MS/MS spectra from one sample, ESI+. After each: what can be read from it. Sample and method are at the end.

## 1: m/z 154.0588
67.016 / 12
83.061 / 13
84.081 / 11
95.061 / 473
108.081 / 11
112.087 / 135
136.048 / 999 "C4H7N3NaO+"
136.087 / 69
154.060 / 49 "C4H9N3NaO2+ (precursor)"
Best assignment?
Ion C4H9N3NaO2+, likely [M+Na]+ of C4H9N3O2; structure open. Class: Carboxylic acids and derivatives. Estimated probability 0.80. RT 16 s.
Chance of each structure for C4H9N3O2 [M+Na]+: Creatine, CN(CC(=O)O)C(=N)N 0.21; 2-carbamimidamidopropanoic acid, CC(NC(=N)N)C(=O)O 0.11; other 0.68

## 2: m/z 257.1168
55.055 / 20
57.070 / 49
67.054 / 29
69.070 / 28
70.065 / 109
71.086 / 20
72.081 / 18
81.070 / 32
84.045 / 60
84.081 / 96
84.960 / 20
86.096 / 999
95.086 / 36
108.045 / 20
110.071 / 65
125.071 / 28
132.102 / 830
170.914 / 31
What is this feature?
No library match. Tentative formulas, best first: C8H21N2O5S+ 0.11. Fragments with one fitting formula: 132.102 C6H14NO2+, 110.071 C5H8N3+, 86.096 C5H12N+, 84.081 C5H10N+, 84.045 C4H6NO+, 70.065 C4H8N+. RT 28 s.

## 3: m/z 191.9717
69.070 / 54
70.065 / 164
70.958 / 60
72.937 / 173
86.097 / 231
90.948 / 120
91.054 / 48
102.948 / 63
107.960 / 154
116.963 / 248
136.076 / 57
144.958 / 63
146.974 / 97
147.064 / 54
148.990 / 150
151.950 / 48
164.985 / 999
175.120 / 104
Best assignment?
Likely inorganic or metal-containing ion. Estimated probability 0.80. RT 36 s.

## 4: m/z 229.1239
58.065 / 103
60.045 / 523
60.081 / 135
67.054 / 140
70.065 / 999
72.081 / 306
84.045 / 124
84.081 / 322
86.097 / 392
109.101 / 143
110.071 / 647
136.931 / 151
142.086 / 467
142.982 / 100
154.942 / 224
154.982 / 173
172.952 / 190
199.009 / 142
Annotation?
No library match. No confident formula. Fragments with one fitting formula: 110.071 C5H8N3+, 109.101 C8H13+, 67.054 C5H7+, 60.081 C3H10N+. RT 41 s.

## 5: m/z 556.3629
57.070 / 23
70.066 / 21
71.086 / 77 "C5H11+"
80.012 / 18
81.034 / 22
84.081 / 17
103.054 / 35
110.072 / 48
120.081 / 999 "C8H10N+"
149.024 / 657 "C8H5O3+"
166.086 / 414 "C9H12NO2+"
167.034 / 59 "C8H7O4+"
208.089 / 16
227.005 / 16
318.344 / 18
401.762 / 16
511.500 / 17
541.782 / 15
What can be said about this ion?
Ion formula probably C33H50NO6+. Estimated probability 0.57. RT 42 s.

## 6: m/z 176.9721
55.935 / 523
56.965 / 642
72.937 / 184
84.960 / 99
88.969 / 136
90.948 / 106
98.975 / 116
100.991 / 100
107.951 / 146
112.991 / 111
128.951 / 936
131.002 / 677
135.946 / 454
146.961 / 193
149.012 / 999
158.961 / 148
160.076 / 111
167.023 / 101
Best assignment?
Likely inorganic or metal-containing ion. Estimated probability 0.80. RT 50 s.

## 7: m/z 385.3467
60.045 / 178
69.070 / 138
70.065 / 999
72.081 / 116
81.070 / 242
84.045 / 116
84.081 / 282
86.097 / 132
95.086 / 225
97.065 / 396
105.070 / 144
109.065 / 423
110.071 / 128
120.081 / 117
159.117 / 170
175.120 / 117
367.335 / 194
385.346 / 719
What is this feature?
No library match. No confident formula. Losses from the precursor: H2O to 367.335. Fragments with one fitting formula: 159.117 C12H15+, 120.081 C8H10N+, 110.071 C5H8N3+, 109.065 C7H9O+, 105.070 C8H9+, 97.065 C6H9O+, 95.086 C7H11+, 86.097 C5H12N+, 84.081 C5H10N+, 84.045 C4H6NO+, 81.070 C6H9+, 72.081 C4H10N+, 70.065 C4H8N+, 69.070 C5H9+, 60.045 C2H6NO+. RT 56 s.

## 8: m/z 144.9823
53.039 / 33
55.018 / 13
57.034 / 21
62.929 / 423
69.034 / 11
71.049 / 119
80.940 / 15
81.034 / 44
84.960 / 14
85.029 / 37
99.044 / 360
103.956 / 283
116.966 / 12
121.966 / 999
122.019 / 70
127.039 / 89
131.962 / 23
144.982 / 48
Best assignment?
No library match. No confident formula. RT 59 s.

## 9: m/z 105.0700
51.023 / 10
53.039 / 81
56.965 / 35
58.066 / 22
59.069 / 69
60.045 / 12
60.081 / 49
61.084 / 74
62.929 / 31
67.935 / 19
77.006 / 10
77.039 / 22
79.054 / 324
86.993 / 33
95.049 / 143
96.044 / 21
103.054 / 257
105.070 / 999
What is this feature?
The ion is C8H9+. Possibly formed in the source. RT 67 s.

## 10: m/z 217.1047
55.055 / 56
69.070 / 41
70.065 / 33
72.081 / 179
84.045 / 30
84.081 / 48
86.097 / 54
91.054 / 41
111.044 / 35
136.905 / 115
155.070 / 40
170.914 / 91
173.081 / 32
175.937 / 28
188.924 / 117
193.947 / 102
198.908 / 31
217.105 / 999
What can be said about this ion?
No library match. No confident formula. Fragments with one fitting formula: 173.081 C8H13O4+, 91.054 C7H7+, 86.097 C5H12N+, 84.081 C5H10N+, 84.045 C4H6NO+, 72.081 C4H10N+, 70.065 C4H8N+, 55.055 C4H7+. RT 76 s.

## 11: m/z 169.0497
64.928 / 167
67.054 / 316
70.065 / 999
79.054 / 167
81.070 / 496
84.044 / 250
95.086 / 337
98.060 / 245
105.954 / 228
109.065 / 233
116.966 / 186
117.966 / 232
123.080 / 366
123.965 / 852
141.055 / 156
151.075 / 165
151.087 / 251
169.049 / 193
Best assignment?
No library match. No confident formula. Losses from the precursor: CO to 141.055. Fragments with one fitting formula: 141.055 C7H9O3+, 109.065 C7H9O+, 81.070 C6H9+, 79.054 C6H7+, 67.054 C5H7+. RT 76 s.

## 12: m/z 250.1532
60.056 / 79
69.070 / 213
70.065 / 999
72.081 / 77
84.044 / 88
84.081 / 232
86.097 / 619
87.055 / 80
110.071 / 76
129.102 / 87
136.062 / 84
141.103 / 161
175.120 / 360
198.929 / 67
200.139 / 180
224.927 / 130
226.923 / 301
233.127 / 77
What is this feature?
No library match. No confident formula. Fragments with one fitting formula: 141.103 C7H13N2O+, 129.102 C6H13N2O+, 110.071 C5H8N3+, 87.055 C3H7N2O+, 86.097 C5H12N+, 84.081 C5H10N+, 84.044 C4H6NO+, 72.081 C4H10N+, 70.065 C4H8N+, 69.070 C5H9+. RT 77 s.

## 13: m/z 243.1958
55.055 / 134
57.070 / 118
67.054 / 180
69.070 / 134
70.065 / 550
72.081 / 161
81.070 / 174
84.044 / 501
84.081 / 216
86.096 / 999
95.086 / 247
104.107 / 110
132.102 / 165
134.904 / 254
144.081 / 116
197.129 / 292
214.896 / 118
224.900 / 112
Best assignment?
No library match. No confident formula. Fragments with one fitting formula: 95.086 C7H11+, 81.070 C6H9+, 69.070 C5H9+, 67.054 C5H7+, 57.070 C4H9+, 55.055 C4H7+. RT 79 s.

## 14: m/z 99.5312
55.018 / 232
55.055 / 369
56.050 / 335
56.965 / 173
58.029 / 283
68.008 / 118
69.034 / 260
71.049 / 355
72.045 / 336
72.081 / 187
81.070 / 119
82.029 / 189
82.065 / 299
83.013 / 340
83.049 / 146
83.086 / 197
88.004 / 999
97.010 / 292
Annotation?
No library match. No confident formula. RT 83 s.

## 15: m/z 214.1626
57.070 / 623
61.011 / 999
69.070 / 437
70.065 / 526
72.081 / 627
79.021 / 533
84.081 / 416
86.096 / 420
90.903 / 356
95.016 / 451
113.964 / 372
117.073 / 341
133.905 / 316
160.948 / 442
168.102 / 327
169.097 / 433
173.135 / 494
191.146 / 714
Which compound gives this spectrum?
Ion formula probably C12H24NS+. The call may need more than this one scan. RT 95 s.

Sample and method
Acquired on: Q Exactive
Method: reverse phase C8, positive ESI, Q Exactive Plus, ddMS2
Run type: pooled QC
Data set: Mice GIMap Large-Intestine Positive
